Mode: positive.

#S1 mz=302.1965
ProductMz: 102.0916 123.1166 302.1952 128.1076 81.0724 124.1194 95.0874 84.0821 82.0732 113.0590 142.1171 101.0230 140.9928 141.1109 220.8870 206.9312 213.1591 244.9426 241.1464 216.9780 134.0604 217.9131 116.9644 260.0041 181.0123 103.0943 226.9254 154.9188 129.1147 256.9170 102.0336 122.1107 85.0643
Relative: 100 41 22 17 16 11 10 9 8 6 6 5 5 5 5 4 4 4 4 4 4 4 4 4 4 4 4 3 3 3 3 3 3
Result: Tentatively CC1(C)CC(OC(=O)CCC(=O)O)CC(C)(C)N1CCO (C15H27NO5, [M+H]+). Eluted at 59 s.
Peak assignments: 302.1952 C15H28NO5+ precursor; 241.1464 C13H21O4+ (loss of C2H7NO); 134.0604 C8H8NO+ (loss of C7H20O4); 128.1076 C7H14NO+ (loss of C8H14O4); 123.1166 C9H15+ (loss of C6H13NO5); 113.0590 C6H9O2+ (loss of C9H19NO3); 102.0916 C5H12NO+; 101.0230 C4H5O3+; 95.0874 C7H11+; 84.0821 C5H10N+
Structure candidates for C15H27NO5 [M+H]+, most likely first: CC1(C)CC(OC(=O)CCC(=O)O)CC(C)(C)N1CCO, p=61%; CC1(C)CC(O)CC(C)(C)N1CCOC(=O)CCC(=O)O, p=5%; CCON1C(C)(C)CC(OC(=O)CCC(=O)O)CC1(C)C, p=4%; CC(O)N1C(C)(C)CC(OC(=O)CCC(=O)O)CC1(C)C, p=3%; not listed, p=27%

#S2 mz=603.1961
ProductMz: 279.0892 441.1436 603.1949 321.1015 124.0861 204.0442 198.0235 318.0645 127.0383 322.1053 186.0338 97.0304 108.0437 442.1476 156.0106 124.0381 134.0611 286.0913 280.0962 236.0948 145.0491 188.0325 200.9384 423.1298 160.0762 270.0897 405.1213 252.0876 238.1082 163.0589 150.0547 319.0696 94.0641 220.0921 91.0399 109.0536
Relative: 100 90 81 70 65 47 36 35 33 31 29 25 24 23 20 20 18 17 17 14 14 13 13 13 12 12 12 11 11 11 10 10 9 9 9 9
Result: [M+H]+ of C24H34N4O12S; a weak lead is Cc1cc(C)nc(NS(=O)(=O)c2ccc(NC3OC(CO)C(OC4OC(CO)C(O)C(O)C4O)C(O)C3O)cc2)n1 or something close to it. Likely class: Benzene and substituted derivatives. Eluted at 64 s.
Peak assignments: 603.1949 C24H35N4O12S+ precursor; 252.0876 C12H14NO5+; 238.1082 C12H16NO4+; 236.0948 C9H18NO4S+; 160.0762 C10H10NO+; 150.0547 C8H8NO2+; 145.0491 C6H9O4+; 134.0611 C8H8NO+; 127.0383 C6H7O3+; 124.0861 C6H10N3+; 108.0437 C6H6NO+; 94.0641 C6H8N+; 91.0399 C3H7O3+
Structure candidates for C24H34N4O12S [M+H]+, most likely first: Cc1cc(C)nc(NS(=O)(=O)c2ccc(NC3OC(CO)C(OC4OC(CO)C(O)C(O)C4O)C(O)C3O)cc2)n1, p=61%; not listed, p=39%

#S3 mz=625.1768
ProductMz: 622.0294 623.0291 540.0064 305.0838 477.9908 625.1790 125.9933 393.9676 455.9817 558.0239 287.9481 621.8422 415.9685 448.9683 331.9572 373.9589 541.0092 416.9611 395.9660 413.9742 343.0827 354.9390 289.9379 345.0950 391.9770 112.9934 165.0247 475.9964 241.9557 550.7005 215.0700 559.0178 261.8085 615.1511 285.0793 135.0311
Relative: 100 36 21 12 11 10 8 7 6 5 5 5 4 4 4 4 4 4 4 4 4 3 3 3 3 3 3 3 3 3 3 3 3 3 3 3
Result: Composition C28H33O16+; not identified further. Much of the strong signal is not assigned to this ion. Eluted at 69 s.

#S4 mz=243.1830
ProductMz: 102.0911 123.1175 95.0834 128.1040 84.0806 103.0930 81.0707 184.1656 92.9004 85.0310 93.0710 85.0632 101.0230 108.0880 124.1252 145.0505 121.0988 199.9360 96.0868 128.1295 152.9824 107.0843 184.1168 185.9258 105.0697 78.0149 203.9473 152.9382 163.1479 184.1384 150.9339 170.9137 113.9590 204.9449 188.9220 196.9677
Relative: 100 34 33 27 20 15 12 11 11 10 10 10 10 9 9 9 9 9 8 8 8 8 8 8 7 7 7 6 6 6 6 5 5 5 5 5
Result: Small ions: 123.1175 C9H15+, 93.0710 C7H9+, 84.0806 C5H10N+, 81.0707 C6H9+. No formula scored well. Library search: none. Eluted at 133 s.

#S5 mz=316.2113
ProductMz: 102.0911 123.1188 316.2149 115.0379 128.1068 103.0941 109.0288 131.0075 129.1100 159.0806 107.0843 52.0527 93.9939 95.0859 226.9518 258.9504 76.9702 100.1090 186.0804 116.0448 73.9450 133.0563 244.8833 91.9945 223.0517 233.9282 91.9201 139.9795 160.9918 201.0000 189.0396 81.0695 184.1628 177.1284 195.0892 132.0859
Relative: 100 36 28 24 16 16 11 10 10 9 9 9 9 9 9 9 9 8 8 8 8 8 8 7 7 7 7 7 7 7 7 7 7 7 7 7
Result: C16H30NO5+; most likely C16H29NO5 as [M+H]+. No structure assigned. A better scan would help confirm this. Eluted at 153 s.
Peak assignments: 316.2149 C16H30NO5+ precursor; 159.0806 C11H11O+ (loss of C5H19NO4); 128.1068 C7H14NO+ (loss of C9H16O4); 115.0379 C5H7O3+; 109.0288 C6H5O2+; 107.0843 C8H11+; 102.0911 C5H12NO+; 95.0859 C7H11+; 93.9939 C4NO2+; 81.0695 C6H9+
Structure candidates for C16H29NO5 [M+H]+, most likely first: COC(=O)CCC(=O)OCCN1C(C)(C)CC(O)CC1(C)C, p=9%; CC1(C)CC(OC(=O)CCCC(=O)O)CC(C)(C)N1CCO (in silico), p=3%; not listed, p=88%

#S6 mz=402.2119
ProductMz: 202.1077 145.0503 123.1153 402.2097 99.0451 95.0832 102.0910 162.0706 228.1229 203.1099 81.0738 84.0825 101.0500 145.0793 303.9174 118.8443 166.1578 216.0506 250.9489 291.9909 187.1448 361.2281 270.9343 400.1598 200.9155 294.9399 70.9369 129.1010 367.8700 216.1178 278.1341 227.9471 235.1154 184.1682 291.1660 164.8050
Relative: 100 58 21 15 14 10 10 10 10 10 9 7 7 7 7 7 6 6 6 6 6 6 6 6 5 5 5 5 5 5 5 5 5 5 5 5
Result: C19H32NO8+; most likely C19H31NO8 as [M+H]+. No structure assigned. Likely class: Carboxylic acids and derivatives. A better scan would help confirm this. Eluted at 157 s.
Peak assignments: 402.2097 C19H32NO8+ precursor; 228.1229 C11H18NO4+ (loss of C8H14O4); 216.0506 C8H10NO6+ (loss of C11H22O2); 202.1077 C9H16NO4+; 184.1682 C11H22NO+; 166.1578 C11H20N+; 145.0503 C6H9O4+; 102.0910 C5H12NO+; 99.0451 C5H7O2+; 84.0825 C5H10N+
Structure candidates for C19H31NO8 [M+H]+, most likely first: CC1(C)CC(OC(=O)CCC(=O)O)CC(C)(C)N1CCOC(=O)CCC(=O)O (in silico), p=20%; not listed, p=80%

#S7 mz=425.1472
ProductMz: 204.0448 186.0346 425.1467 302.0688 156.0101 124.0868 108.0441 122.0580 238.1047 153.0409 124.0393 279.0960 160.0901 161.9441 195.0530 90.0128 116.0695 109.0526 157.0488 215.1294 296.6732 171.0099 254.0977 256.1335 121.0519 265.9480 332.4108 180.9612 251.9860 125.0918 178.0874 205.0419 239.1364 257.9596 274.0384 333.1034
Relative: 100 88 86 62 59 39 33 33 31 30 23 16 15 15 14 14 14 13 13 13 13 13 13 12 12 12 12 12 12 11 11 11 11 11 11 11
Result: Ion formula probably C18H25N4O6S+. A better scan would help confirm this. Eluted at 166 s.
Peak assignments: 425.1467 C18H25N4O6S+ precursor; 333.1034 C15H17N4O3S+ (loss of C3H8O3); 274.0384 C10H12NO6S+ (loss of C8H13N3); 239.1364 C7H19N4O5+ (loss of C11H6OS); 238.1047 C7H16N3O6+ (loss of C11H9NS); 178.0874 C10H12NO2+; 160.0901 C6H14N3S+; 124.0868 C6H10N3+; 124.0393 C6H6NO2+; 121.0519 C5H5N4+; 108.0441 C6H6NO+
Structure candidates for C18H24N4O6S [M+H]+, most likely first: Cc1cc(C)nc(NS(=O)(=O)c2ccc(NC3OC(C)C(O)C(O)C3O)cc2)n1 (in silico), p=10%; not listed, p=90%

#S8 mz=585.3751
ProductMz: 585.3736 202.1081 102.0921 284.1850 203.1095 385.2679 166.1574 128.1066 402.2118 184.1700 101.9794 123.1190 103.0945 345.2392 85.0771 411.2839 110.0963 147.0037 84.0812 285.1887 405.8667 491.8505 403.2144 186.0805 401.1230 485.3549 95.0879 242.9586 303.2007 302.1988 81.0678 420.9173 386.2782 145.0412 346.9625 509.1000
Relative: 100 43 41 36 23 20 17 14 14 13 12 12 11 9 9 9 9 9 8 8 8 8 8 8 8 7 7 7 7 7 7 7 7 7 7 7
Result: Ion formula probably C30H53N2O9+. A better scan would help confirm this. Eluted at 169 s.
Peak assignments: 585.3736 C30H53N2O9+ precursor; 485.3549 C26H49N2O6+ (loss of C4H4O3); 411.2839 C22H39N2O5+ (loss of C8H14O4); 402.2118 C19H32NO8+ (loss of C11H21NO); 385.2679 C20H37N2O5+; 345.2392 C17H33N2O5+; 302.1988 C15H28NO5+; 284.1850 C15H26NO4+; 202.1081 C9H16NO4+; 184.1700 C11H22NO+; 147.0037 C3H3N2O5+; 145.0412 C8H5N2O+; 128.1066 C7H14NO+; 110.0963 C7H12N+; 102.0921 C5H12NO+; 85.0771 C4H9N2+; 84.0812 C5H10N+

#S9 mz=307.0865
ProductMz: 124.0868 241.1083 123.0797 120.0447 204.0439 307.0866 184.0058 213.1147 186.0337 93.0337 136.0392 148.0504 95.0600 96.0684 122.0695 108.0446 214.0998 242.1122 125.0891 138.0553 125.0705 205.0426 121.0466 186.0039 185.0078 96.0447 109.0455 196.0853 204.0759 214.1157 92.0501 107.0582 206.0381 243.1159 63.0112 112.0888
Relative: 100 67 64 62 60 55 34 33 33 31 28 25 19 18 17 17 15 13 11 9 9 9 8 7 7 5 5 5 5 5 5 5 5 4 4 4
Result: [M+H]+ of C13H14N4O3S, probably Cc1cc(C)nc(NS(=O)(=O)c2ccc(NC=O)cc2)n1. Likely class: Benzene and substituted derivatives. Eluted at 176 s.
Peak assignments: 307.0866 C13H15N4O3S+ precursor; 241.1083 C13H13N4O+ (loss of H2O2S); 214.0998 C12H12N3O+ (loss of CH3NO2S); 213.1147 C12H13N4+ (loss of CH2O3S); 206.0381 C9H8N3OS+ (loss of C4H7NO2); 205.0426 C10H9N2OS+ (loss of C3H6N2O2); 204.0759 C10H10N3O2+ (loss of C3H5NOS); 204.0439 C6H10N3O3S+ (loss of C7H5N); 186.0337 C6H8N3O2S+ (loss of C7H7NO); 184.0058 C7H6NO3S+ (loss of C6H9N3); 148.0504 C7H6N3O+ (loss of C6H9NO2S); 138.0553 C7H8NO2+ (loss of C6H7N3OS); 136.0392 C7H6NO2+ (loss of C6H9N3OS); 125.0705 C6H9N2O+ (loss of C7H6N2O2S); 124.0868 C6H10N3+ (loss of C7H5NO3S); 123.0797 C8H11O+ (loss of C5H4N4O2S); 120.0447 C7H6NO+ (loss of C6H9N3O2S); 108.0446 C6H6NO+ (loss of C7H9N3O2S); 96.0447 C5H6NO+; 95.0600 C5H7N2+; 93.0337 C6H5O+; 92.0501 C6H6N+
Structure candidates for C13H14N4O3S [M+H]+, most likely first: Cc1cc(C)nc(NS(=O)(=O)c2ccc(NC=O)cc2)n1, p=71%; not listed, p=29%

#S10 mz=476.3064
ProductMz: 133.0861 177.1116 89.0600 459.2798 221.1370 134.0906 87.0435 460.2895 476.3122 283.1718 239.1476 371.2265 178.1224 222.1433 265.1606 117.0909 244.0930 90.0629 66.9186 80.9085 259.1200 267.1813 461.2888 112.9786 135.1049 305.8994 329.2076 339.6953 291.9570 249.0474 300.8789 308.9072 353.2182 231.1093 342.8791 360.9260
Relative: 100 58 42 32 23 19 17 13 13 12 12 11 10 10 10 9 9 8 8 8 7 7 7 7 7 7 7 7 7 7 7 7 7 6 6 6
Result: [M+NH4]+ of C20H42O11, probably decaethylene glycol, OCCOCCOCCOCCOCCOCCOCCOCCOCCOCCO. Likely class: Organooxygen compounds. Eluted at 191 s.
Peak assignments: 476.3122 C20H46NO11+ precursor; 459.2798 C20H43O11+ (loss of NH3); 371.2265 C16H35O9+ (loss of C4H11NO2); 267.1813 C12H27O6+; 259.1200 C12H19O6+; 249.0474 C5H13O11+; 239.1476 C10H23O6+; 221.1370 C10H21O5+; 178.1224 C11H16NO+; 177.1116 C8H17O4+; 133.0861 C6H13O3+; 117.0909 C6H13O2+; 89.0600 C4H9O2+; 87.0435 C4H7O2+
Structure candidates for C20H42O11 [M+NH4]+, most likely first: decaethylene glycol, OCCOCCOCCOCCOCCOCCOCCOCCOCCOCCO, p=85%; not listed, p=15%

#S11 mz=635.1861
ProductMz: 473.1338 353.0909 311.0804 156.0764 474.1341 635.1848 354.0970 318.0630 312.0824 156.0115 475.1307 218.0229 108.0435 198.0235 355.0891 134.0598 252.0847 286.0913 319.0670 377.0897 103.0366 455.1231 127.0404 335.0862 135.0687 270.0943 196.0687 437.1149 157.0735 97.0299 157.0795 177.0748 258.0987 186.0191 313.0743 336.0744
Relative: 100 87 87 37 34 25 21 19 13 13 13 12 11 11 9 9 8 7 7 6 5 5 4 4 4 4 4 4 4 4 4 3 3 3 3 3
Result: Likely COc1cc(NS(=O)(=O)c2ccc(NC3OC(CO)C(OC4OC(CO)C(O)C(O)C4O)C(O)C3O)cc2)nc(OC)n1 or a close isomer (C24H34N4O14S, [M+H]+). Eluted at 199 s.
Peak assignments: 635.1848 C24H35N4O14S+ precursor; 156.0764 C6H10N3O2+; 156.0115 C6H6NO2S+; 134.0598 C8H8NO+; 127.0404 C6H7O3+
Structure candidates for C24H34N4O14S [M+H]+, most likely first: COc1cc(NS(=O)(=O)c2ccc(NC3OC(CO)C(OC4OC(CO)C(O)C(O)C4O)C(O)C3O)cc2)nc(OC)n1, p=73%; not listed, p=27%

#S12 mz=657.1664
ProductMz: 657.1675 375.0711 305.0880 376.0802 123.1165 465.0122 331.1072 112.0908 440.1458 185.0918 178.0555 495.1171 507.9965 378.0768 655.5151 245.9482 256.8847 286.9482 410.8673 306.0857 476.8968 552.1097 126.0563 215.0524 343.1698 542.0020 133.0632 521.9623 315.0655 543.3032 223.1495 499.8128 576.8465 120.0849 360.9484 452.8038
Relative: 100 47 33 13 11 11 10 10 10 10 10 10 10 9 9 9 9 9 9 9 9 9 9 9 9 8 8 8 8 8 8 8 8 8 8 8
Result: [M+Na]+ of C24H34N4O14S; a weak lead is COc1cc(NS(=O)(=O)c2ccc(NC3OC(CO)C(OC4OC(CO)C(O)C(O)C4O)C(O)C3O)cc2)nc(OC)n1 or something close to it. This ion alone may not settle the call. Eluted at 200 s.
Peak assignments: 657.1675 C24H34N4NaO14S+ precursor; 495.1171 C18H24N4NaO9S+ (loss of C6H10O5); 133.0632 C7H10NaO+; 126.0563 C6H8NO2+; 123.1165 C9H15+; 120.0849 C5H14NS+

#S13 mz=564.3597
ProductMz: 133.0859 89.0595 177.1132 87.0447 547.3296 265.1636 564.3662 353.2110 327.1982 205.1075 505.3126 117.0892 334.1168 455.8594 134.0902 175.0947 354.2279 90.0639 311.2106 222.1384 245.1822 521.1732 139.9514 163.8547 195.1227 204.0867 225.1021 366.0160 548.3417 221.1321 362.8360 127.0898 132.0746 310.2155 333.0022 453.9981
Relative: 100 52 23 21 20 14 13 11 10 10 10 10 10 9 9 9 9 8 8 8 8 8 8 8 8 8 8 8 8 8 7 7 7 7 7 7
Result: [M+NH4]+ of C24H50O13, probably dodecaethylene glycol, OCCOCCOCCOCCOCCOCCOCCOCCOCCOCCOCCOCCO. Likely class: Organooxygen compounds. Eluted at 204 s.
Peak assignments: 564.3662 C24H54NO13+ precursor; 547.3296 C24H51O13+ (loss of NH3); 310.2155 C21H28NO+; 265.1636 C12H25O6+; 221.1321 C17H17+; 205.1075 C9H17O5+; 204.0867 C8H14NO5+; 195.1227 C8H19O5+; 177.1132 C8H17O4+; 133.0859 C6H13O3+; 89.0595 C4H9O2+; 87.0447 C4H7O2+
Structure candidates for C24H50O13 [M+NH4]+, most likely first: dodecaethylene glycol, OCCOCCOCCOCCOCCOCCOCCOCCOCCOCCOCCOCCO, p=81%; COC(COCCOCCOCCOCCOCCOCCOCCOCCOCCOCCO)OC, p=7%; OCCOCCOCCOCCOCCOCCCCOCCOCCOCCOCCOCCOO, p=3%; not listed, p=9%

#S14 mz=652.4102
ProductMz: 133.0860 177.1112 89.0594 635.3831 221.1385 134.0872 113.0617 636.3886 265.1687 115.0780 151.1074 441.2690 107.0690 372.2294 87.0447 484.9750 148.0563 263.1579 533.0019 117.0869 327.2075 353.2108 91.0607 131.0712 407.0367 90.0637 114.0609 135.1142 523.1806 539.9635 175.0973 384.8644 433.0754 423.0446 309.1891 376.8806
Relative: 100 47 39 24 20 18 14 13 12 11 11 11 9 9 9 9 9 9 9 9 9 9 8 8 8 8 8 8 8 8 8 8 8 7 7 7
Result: [M+NH4]+ of C28H58O15, probably HO-PEG14-OH, OCCOCCOCCOCCOCCOCCOCCOCCOCCOCCOCCOCCOCCOCCO. Likely class: Organooxygen compounds. Eluted at 212 s.
Peak assignments: 635.3831 C28H59O15+ (loss of NH3); 353.2108 C23H29O3+; 309.1891 C14H29O7+; 221.1385 C10H21O5+; 177.1112 C8H17O4+; 175.0973 C8H15O4+; 133.0860 C6H13O3+; 131.0712 C6H11O3+; 107.0690 C4H11O3+; 89.0594 C4H9O2+; 87.0447 C4H7O2+
Structure candidates for C28H58O15 [M+NH4]+, most likely first: HO-PEG14-OH, OCCOCCOCCOCCOCCOCCOCCOCCOCCOCCOCCOCCOCCOCCO, p=79%; not listed, p=21%

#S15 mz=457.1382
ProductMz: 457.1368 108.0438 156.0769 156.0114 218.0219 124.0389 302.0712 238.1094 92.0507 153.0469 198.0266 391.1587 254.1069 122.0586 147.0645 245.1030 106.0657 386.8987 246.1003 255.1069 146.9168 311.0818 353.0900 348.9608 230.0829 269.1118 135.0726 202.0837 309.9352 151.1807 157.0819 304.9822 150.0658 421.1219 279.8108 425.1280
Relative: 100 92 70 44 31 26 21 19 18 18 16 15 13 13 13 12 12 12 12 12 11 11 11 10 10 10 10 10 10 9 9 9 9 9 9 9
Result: C18H25N4O8S+; most likely C18H24N4O8S as [M+H]+. No structure assigned. Likely class: Benzene and substituted derivatives. A better scan would help confirm this. Eluted at 226 s.
Peak assignments: 457.1368 C18H25N4O8S+ precursor; 421.1219 C18H21N4O6S+ (loss of 2 H2O); 391.1587 C18H23N4O6+ (loss of H2O2S); 311.0818 C12H15N4O4S+ (loss of C6H10O4); 304.9822 C7H5N4O8S+ (loss of C11H20); 302.0712 C12H16NO6S+ (loss of C6H9N3O2); 254.1069 C9H20NO5S+; 202.0837 C7H12N3O4+; 198.0266 C4H8NO8+; 156.0769 C6H10N3O2+; 156.0114 C6H6NO2S+; 153.0469 C7H9N2S+; 150.0658 C7H8N3O+; 147.0645 C6H11O4+; 124.0389 C6H6NO2+; 108.0438 C6H6NO+; 106.0657 C7H8N+; 92.0507 C6H6N+
Structure candidates for C18H24N4O8S [M+H]+, most likely first: COc1cc(NS(=O)(=O)c2ccc(NC3OC(C)C(O)C(O)C3O)cc2)nc(OC)n1 (in silico), p=19%; not listed, p=81%

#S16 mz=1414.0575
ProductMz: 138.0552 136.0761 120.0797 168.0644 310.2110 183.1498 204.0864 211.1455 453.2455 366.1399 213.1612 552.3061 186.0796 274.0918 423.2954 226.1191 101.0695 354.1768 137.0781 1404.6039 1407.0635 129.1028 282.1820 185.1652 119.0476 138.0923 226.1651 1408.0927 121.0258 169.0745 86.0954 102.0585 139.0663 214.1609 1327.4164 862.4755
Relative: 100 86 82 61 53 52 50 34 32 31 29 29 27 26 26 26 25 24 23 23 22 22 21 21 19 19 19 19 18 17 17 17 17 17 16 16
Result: Small ions: 101.0695 C4H9N2O+, 86.0954 C5H12N+. No formula scored well. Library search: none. Eluted at 276 s.

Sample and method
Sample origin: Homo sapiens
Instrument: maXis
Study design: Untargeted LC-MS metabolomics of human breast milk samples to detect maternal drugs and dietary compounds in milk. The runs are milk samples from mothers plus blanks; there is no experimental group design.
Run details: material: breast milk; method: RPLC positive mode, maXis impact HD
Project: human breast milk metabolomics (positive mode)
